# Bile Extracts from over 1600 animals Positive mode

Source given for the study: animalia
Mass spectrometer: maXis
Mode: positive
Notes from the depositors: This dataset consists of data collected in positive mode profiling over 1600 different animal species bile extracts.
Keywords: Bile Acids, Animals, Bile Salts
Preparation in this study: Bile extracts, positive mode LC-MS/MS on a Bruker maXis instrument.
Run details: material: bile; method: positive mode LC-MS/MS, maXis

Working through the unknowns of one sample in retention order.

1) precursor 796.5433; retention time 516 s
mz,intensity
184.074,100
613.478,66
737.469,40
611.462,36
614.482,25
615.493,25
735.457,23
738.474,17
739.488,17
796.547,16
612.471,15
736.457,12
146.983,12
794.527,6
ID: Tentative composition C42H80NNaO9P+.
Fragment ions: 146.983 = C4H4O4P+ | 737.469 = C39H71NaO9P+ loss of C3H9N | 739.488 = C39H73NaO9P+ loss of C3H7N | 796.547 = C42H80NNaO9P+ precursor

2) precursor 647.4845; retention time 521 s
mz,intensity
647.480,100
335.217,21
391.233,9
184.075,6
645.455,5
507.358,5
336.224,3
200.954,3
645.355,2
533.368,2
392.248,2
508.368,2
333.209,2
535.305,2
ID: Tentative composition C37H68NaO7+. A better scan would help confirm this.

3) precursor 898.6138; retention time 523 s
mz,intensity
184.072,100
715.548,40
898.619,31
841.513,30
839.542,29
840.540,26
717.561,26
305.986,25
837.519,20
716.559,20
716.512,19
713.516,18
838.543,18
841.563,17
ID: Mass differences fit C3H9N to 839.542. No confident formula. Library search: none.

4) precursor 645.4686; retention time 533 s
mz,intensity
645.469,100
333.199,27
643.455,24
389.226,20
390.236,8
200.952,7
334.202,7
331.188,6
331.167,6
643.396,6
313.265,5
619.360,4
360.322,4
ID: Tentative composition C37H66NaO7+. A better scan would help confirm this.

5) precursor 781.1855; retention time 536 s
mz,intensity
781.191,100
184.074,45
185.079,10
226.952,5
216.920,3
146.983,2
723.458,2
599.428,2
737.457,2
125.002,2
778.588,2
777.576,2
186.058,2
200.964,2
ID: Likely siloxane background ion. A better scan would help confirm this.

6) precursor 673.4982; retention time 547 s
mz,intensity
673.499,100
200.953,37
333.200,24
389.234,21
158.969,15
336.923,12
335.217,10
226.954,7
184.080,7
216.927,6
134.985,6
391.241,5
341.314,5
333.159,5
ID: Tentative composition C39H70NaO7+. Another ion of the same compound would help confirm this.

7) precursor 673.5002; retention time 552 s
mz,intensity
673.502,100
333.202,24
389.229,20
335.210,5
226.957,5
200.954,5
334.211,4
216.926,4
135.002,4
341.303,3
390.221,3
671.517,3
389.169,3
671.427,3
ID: Tentative composition C39H70NaO7+. Another ion of the same compound would help confirm this.
Fragment ions: 333.202 = C18H30NaO4+ | 341.303 = C21H41O3+ | 389.229 = C21H34NaO5+ | 673.502 = C39H70NaO7+ precursor

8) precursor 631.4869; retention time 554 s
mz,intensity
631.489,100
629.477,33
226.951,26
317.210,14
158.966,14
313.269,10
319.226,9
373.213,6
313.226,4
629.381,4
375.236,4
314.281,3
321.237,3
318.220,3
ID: Tentative composition C37H68NaO6+. A better scan would help confirm this.

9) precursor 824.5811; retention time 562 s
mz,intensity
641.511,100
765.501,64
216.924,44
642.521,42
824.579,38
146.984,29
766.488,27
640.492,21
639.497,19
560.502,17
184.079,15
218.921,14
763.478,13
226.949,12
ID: Likely the lipid PC 38:5;O (C46H82NO9P, [M+H]+).
Fragment ions: 146.984 = C4H4O4P+ | 560.502 = C36H66NO3+ | 765.501 = C43H74O9P+ loss of C3H9N | 824.579 = C46H83NO9P+ precursor

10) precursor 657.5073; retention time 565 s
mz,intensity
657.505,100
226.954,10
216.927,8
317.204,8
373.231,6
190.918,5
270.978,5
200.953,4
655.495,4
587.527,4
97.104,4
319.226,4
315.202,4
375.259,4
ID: Composition C39H70NaO6+; not identified further. A better scan would help confirm this.

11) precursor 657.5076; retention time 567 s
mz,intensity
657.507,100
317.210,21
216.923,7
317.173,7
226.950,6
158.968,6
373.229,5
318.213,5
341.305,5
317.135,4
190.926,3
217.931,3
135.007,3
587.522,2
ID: Tentative composition C39H70NaO6+.
Fragment ions: 341.305 = C21H41O3+ | 657.507 = C39H70NaO6+ precursor

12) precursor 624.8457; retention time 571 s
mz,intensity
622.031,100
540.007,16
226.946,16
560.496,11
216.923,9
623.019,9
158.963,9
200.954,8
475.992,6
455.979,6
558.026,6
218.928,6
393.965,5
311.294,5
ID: Likely inorganic or metal-containing ion. A better scan would help confirm this.

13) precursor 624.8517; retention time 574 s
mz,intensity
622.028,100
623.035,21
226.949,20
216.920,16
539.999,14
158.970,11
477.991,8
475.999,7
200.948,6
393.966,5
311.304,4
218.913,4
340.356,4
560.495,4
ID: Likely inorganic or metal-containing ion. A better scan would help confirm this.

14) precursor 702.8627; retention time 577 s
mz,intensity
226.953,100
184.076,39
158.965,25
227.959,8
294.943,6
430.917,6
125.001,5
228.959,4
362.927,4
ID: Reads as salt cluster ion (C7H14O21P2Na9+). A better scan would help confirm this.

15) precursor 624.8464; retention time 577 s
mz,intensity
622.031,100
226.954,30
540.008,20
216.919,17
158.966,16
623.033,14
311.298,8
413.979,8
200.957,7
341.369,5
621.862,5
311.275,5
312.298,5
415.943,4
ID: Likely inorganic or metal-containing ion. A better scan would help confirm this.

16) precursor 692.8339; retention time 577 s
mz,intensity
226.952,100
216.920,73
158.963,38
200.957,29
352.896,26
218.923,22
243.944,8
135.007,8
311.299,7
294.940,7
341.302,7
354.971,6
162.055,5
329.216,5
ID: Likely inorganic or metal-containing ion.

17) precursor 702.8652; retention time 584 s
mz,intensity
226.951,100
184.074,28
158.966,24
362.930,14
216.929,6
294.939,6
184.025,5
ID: Reads as salt cluster ion (C10O10F15Na6+).

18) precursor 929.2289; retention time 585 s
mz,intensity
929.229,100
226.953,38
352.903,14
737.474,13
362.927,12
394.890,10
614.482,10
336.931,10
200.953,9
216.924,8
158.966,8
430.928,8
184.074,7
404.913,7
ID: Likely siloxane background ion. A better scan would help confirm this.

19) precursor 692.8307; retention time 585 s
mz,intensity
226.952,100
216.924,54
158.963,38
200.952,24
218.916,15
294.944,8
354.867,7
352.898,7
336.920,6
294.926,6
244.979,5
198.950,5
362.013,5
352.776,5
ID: Likely inorganic or metal-containing ion.

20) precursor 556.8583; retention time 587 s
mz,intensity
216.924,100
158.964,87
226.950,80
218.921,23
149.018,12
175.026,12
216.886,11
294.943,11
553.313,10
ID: Likely inorganic or metal-containing ion.

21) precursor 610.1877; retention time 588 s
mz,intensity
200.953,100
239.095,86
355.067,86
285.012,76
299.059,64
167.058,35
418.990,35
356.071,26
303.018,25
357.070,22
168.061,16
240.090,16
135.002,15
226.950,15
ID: Likely siloxane background ion.

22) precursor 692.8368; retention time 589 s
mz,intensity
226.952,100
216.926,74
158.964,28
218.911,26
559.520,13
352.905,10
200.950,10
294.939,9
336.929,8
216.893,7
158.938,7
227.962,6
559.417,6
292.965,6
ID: Likely inorganic or metal-containing ion.

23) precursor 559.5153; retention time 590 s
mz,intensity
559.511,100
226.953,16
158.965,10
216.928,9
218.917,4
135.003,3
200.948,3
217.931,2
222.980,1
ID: Likely inorganic or metal-containing ion.

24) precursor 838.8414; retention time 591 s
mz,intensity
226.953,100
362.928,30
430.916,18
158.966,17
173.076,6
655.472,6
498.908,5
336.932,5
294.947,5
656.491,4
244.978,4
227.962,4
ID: Reads as salt cluster ion (C12H8O20F6Na11+).

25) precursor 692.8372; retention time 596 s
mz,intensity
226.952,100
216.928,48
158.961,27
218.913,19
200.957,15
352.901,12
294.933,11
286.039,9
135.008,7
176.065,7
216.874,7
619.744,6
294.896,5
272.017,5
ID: Likely inorganic or metal-containing ion.

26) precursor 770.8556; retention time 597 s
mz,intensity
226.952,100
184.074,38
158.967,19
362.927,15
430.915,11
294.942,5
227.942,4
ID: Reads as salt cluster ion (C11H7O18F6Na10+). A better scan would help confirm this.

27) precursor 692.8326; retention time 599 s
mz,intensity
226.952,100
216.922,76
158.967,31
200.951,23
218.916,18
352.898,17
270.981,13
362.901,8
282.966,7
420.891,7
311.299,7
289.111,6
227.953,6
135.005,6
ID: Likely inorganic or metal-containing ion.

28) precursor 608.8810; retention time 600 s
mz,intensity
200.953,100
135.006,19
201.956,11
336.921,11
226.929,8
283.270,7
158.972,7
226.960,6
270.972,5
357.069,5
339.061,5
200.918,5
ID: Likely inorganic or metal-containing ion.

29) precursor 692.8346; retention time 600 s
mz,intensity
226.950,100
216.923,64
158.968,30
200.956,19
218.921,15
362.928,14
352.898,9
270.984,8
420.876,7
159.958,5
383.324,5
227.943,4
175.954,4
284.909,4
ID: Likely inorganic or metal-containing ion.
